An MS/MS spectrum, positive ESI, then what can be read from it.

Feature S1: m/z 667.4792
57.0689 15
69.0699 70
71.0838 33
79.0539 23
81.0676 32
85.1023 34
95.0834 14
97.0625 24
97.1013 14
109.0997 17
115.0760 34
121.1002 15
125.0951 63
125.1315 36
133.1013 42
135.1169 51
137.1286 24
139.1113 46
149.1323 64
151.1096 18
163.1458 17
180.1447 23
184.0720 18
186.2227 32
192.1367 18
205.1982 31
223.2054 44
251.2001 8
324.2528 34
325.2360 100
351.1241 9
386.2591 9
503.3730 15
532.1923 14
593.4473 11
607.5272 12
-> Low-mass fragments fit 149.1323 C11H17+, 135.1169 C10H15+, 133.1013 C10H13+, 125.1315 C9H17+, 115.0760 C6H11O2+, 97.1013 C7H13+, 79.0539 C6H7+, 69.0699 C5H9+, 57.0689 C4H9+. Eluted at 373 s.

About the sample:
Organism or sample type: Thapsia garganica
Preparation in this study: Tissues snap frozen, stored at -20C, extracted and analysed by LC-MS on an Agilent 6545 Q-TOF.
Title: Thapsia Chemical Defense
